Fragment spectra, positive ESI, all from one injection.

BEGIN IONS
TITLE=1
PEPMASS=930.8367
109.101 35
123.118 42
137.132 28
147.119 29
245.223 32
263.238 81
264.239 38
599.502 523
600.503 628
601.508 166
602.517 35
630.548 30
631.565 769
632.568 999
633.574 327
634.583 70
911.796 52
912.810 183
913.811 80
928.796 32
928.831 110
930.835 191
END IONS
The ion is C59H110NO6+. Likely class: Glycerolipids. The selected precursor is its M+2 isotope peak. (p = 0.95). Eluted at 568 s. CE 20.

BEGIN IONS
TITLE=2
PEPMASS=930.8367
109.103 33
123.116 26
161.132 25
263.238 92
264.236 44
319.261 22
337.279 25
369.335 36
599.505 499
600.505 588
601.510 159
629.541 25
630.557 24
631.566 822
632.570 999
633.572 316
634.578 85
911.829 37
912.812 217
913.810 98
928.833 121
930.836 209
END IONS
Best ion formula, uncertain: C59H110NO6+. Eluted at 569 s. CE 20.

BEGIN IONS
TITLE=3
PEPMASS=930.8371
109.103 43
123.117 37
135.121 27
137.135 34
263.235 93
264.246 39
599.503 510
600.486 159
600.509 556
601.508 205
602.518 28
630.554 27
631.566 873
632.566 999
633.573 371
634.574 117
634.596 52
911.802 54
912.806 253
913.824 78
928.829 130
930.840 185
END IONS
The ion is C59H110NO6+. Likely class: Glycerolipids. The selected precursor is its M+2 isotope peak. (p = 0.95). Eluted at 571 s. CE 20.

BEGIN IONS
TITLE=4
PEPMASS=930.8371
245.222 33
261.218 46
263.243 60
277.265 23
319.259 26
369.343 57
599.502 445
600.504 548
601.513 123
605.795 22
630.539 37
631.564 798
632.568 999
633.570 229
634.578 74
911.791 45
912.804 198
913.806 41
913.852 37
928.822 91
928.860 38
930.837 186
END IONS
The ion is C59H110NO6+. The selected precursor is its M+2 isotope peak. Eluted at 571 s. CE 20.

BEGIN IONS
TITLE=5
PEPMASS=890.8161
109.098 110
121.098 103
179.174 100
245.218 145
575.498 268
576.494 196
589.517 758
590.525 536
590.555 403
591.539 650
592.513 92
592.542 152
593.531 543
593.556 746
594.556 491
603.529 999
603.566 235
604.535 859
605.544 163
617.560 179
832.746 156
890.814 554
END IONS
The ion is C56H108NO6+. Likely class: Glycerolipids. A better scan would help confirm this. (p = 0.93). Eluted at 573 s. CE 20.
Peak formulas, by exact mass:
890.814 precursor
832.746 C52H98NO6+ (loss of C4H10)
604.535 C38H70NO4+
591.539 C38H71O4+
590.555 C38H72NO3+
589.517 C38H69O4+
576.494 C36H66NO4+

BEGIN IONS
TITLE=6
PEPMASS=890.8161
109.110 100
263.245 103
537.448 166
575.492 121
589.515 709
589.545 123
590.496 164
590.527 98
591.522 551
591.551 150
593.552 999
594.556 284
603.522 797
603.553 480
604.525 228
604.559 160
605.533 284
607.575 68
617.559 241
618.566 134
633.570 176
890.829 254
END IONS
Best ion formula, uncertain: C56H108NO6+. Likely class: Glycerolipids. (p = 0.81). Eluted at 574 s. CE 20.
Peak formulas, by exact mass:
618.566 C36H76NO6+
603.553 C36H75O6+
593.552 C38H73O4+
589.515 C38H69O4+
537.448 C33H61O5+

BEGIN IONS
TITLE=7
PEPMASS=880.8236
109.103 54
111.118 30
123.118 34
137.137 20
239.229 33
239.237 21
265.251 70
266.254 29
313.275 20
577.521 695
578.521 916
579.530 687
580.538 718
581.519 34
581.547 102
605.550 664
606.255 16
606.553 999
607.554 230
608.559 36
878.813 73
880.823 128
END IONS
The ion is C55H108NO6+. The selected precursor is its M+2 isotope peak. Eluted at 575 s. CE 20.

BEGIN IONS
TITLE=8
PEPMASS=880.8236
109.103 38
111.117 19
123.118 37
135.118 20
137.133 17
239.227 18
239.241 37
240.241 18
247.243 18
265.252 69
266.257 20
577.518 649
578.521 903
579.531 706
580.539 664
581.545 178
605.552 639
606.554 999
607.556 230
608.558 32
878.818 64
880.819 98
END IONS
Best ion formula, uncertain: C55H108NO6+. Eluted at 575 s. CE 20.

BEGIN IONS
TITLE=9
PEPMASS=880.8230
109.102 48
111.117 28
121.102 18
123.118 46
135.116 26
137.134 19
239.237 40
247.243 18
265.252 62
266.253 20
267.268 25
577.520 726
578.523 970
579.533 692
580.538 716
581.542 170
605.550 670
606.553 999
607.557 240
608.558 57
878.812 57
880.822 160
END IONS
The ion is C55H108NO6+. Likely class: Glycerolipids. The selected precursor is its M+2 isotope peak. (p = 0.96). Eluted at 577 s. CE 20.

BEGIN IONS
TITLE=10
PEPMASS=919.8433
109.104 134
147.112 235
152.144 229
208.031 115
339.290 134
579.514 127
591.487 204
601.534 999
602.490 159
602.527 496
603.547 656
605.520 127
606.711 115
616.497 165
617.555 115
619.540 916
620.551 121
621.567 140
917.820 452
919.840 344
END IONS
The ion is C57H111N2O6+. This ion alone may not settle the call. (p = 0.95). Eluted at 578 s. CE 20.
Peak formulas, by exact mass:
919.840 precursor
619.540 C38H71N2O4+
617.555 C40H73O4+
603.547 C38H71N2O3+
579.514 C35H67N2O4+
339.290 C21H39O3+
152.144 C10H18N+
147.112 C6H15N2O2+

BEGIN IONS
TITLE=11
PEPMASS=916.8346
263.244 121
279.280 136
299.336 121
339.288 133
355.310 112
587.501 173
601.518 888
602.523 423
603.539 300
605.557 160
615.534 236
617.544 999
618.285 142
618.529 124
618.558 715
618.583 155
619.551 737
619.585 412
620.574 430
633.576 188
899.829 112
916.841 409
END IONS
The ion is C58H110NO6+. Likely class: Glycerolipids. (p = 0.94). Eluted at 578 s. CE 20.
Peak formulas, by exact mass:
916.841 precursor
633.576 C41H77O4+
618.583 C40H76NO3+
615.534 C40H71O4+
603.539 C39H71O4+
601.518 C39H69O4+
587.501 C38H67O4+
339.288 C21H39O3+

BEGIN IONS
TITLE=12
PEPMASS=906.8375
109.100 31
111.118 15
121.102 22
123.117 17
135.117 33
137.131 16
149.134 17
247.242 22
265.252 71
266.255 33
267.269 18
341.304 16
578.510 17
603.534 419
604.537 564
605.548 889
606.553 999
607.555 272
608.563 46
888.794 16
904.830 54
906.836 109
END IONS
Best ion formula, uncertain: C57H110NO6+. Eluted at 579 s. CE 20.

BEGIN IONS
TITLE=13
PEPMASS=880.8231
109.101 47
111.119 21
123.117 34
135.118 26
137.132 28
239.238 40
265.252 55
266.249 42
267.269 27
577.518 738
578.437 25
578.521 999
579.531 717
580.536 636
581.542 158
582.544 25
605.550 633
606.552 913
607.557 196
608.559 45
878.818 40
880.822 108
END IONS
The ion is C55H108NO6+. The selected precursor is its M+2 isotope peak. Eluted at 579 s. CE 20.

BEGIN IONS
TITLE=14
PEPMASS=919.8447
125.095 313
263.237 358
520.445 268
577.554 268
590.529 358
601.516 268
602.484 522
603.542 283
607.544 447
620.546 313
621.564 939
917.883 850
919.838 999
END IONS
The ion is C57H111N2O6+. This ion alone may not settle the call. (p = 0.98). Eluted at 579 s. CE 20.
Peak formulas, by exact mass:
919.838 precursor
607.544 C37H71N2O4+
601.516 C34H69N2O6+
577.554 C38H73O3+
263.237 C18H31O+
125.095 C8H13O+

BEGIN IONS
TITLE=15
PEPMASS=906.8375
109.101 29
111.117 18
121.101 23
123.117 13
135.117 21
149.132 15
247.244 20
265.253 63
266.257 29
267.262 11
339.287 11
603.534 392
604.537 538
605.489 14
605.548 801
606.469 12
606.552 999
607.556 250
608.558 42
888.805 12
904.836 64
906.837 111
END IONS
The ion is C57H110NO6+. The selected precursor is its M+2 isotope peak. Eluted at 580 s. CE 20.

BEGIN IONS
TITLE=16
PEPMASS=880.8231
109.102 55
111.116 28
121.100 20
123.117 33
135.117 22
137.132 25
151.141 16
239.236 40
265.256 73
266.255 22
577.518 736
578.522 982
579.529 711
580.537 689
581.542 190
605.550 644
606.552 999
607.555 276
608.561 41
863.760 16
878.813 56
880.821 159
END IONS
The ion is C55H108NO6+. The selected precursor is its M+2 isotope peak. Eluted at 580 s. CE 20.

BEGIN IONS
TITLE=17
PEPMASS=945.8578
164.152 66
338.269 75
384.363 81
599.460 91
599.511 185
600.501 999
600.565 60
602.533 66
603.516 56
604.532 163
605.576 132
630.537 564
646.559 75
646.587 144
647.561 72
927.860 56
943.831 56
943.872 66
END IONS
The ion is C59H113N2O6+. This ion alone may not settle the call. (p = 0.98). Eluted at 580 s. CE 20.
Peak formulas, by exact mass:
647.561 C41H75O5+
604.532 C38H70NO4+
602.533 C35H72NO6+
384.363 C27H46N+
338.269 C20H36NO3+

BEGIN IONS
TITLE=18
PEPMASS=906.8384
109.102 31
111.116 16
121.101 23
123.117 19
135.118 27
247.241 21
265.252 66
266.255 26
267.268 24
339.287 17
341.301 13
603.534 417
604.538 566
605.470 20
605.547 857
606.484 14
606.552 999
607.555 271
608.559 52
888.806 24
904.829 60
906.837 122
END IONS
The ion is C57H110NO6+. Likely class: Glycerolipids. The selected precursor is its M+2 isotope peak. (p = 0.94). Eluted at 581 s. CE 20.

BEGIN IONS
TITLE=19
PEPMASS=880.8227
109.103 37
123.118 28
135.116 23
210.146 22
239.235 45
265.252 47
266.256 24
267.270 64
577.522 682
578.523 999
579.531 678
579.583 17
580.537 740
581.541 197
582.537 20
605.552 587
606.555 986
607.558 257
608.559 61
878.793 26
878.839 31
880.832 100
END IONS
Best ion formula, uncertain: C55H108NO6+. Eluted at 581 s. CE 20.

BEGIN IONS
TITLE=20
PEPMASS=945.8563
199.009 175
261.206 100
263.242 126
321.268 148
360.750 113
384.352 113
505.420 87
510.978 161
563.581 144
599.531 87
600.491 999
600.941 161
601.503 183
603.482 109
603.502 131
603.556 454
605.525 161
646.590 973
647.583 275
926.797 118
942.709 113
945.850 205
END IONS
The ion is C59H113N2O6+. This ion alone may not settle the call. (p = 0.96). Eluted at 581 s. CE 20.
Peak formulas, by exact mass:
945.850 precursor
605.525 C37H69N2O4+
603.556 C36H75O6+
603.502 C38H67O5+
599.531 C35H71N2O5+
505.420 C27H57N2O6+
261.206 C14H29O4+

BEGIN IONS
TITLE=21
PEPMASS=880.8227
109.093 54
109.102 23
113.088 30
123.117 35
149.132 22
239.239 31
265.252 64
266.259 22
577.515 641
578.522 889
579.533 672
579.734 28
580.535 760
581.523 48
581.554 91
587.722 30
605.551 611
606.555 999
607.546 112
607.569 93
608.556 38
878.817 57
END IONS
The ion is C55H108NO6+. Likely class: Glycerolipids. The selected precursor is its M+2 isotope peak. (p = 0.95). Eluted at 582 s. CE 20.

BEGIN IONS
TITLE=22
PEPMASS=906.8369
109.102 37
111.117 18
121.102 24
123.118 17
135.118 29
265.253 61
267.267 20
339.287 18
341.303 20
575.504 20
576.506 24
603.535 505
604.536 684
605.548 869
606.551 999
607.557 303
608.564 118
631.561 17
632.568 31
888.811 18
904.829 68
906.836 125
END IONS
The ion is C57H110NO6+. The selected precursor is its M+2 isotope peak. Eluted at 583 s. CE 20.

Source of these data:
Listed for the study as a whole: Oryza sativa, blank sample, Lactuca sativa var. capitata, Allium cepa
Instrument: Waters Xevo G2 Q-Tof
Sample: organism: Sesamum indicum; tissue: seed
Dataset: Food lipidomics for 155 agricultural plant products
